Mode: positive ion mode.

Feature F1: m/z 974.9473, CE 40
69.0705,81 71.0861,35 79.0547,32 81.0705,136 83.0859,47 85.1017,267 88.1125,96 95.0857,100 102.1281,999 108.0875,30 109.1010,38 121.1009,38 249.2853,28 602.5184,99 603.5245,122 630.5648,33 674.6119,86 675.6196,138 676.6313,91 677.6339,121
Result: Small ions: 102.1281 C6H16N+, 95.0857 C7H11+, 88.1125 C5H14N+, 85.1017 C6H13+, 81.0705 C6H9+, 69.0705 C5H9+. The spectrum may be mixed. Observed at 17.1 min.

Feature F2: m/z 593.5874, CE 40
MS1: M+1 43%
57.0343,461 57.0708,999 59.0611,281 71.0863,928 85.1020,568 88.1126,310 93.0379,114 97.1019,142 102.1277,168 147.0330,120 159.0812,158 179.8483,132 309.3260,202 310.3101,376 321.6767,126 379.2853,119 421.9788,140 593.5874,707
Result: Small ions: 102.1277 C6H16N+, 97.1019 C7H13+, 88.1126 C5H14N+, 85.1020 C6H13+, 71.0863 C5H11+, 59.0611 C2H7N2+, 57.0708 C4H9+, 57.0343 C3H5O+. Observed at 17.1 min.

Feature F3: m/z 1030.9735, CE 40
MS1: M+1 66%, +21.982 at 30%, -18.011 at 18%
85.1014,73 [C6H13+] 88.1125,999 102.1281,300 160.0629,20 422.3054,21 613.7630,26
Result: Best ion formula, uncertain: C66H128NO6+. Observed at 17.1 min.

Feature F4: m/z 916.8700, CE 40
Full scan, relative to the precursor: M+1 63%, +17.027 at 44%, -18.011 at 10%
67.0550,456 [C5H7+] 69.0705,215 [C5H9+] 71.0862,609 [C5H11+] 83.0861,262 [C6H11+] 85.1016,313 [C6H13+] 88.1125,655 95.0858,328 [C7H11+] 107.0948,175 160.1284,215 311.1512,182 617.5843,703 619.6006,999 [C41H79O3+] 620.8895,248 621.6177,326 [C41H81O3+] 643.6012,473 [C43H79O3+] 714.9839,206 840.1929,217
Result: Best ion formula, uncertain: C59H114NO5+. Observed at 17.1 min.

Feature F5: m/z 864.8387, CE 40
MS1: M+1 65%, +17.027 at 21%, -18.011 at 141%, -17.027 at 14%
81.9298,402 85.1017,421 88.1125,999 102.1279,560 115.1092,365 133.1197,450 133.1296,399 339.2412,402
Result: The ion is C55H110NO5+. A better scan would help confirm this. Observed at 17.1 min.

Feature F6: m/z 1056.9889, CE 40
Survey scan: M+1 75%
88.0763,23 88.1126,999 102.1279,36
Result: Best ion formula, uncertain: C68H130NO6+. Class: Glycerolipids. Observed at 17.1 min.

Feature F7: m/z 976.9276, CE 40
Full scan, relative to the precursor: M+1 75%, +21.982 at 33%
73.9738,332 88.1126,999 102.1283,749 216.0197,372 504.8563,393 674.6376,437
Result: Best ion formula, uncertain: C62H122NO6+. A better scan would help confirm this. Observed at 17.1 min.

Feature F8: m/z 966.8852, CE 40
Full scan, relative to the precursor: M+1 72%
67.0549,143 [C5H7+] 68.8982,201 71.0863,515 [C5H11+] 74.0971,95 79.0550,112 [C6H7+] 81.0705,201 [C6H9+] 85.1019,374 [C6H13+] 88.1127,108 91.0548,115 [C7H7+] 93.0702,77 [C7H9+] 95.0862,199 [C7H11+] 109.1018,79 [C8H13+] 131.0855,114 [C10H11+] 167.1712,79 552.8416,77 609.5182,91 621.6157,999 665.5880,103 [C45H77O3+] 671.8196,78 681.7394,77 693.6230,85 [C47H81O3+] 898.7078,77
Result: Best ion formula, uncertain: C63H116NO5+. Observed at 17.1 min.

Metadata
Organism or sample type: Mus musculus
Instrument: Thermo Q Exactive Plus Orbitrap
Study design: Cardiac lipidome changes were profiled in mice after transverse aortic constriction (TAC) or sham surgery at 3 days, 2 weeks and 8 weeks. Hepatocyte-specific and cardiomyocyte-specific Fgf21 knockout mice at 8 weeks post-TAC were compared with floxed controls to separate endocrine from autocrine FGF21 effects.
Treatment: transverse aortic constriction
Method: positive ion mode, reversed phase C18
Material: heart
Time: 2 weeks post-surgery
Genotype: Fgf21 floxed control (wild type)
Study: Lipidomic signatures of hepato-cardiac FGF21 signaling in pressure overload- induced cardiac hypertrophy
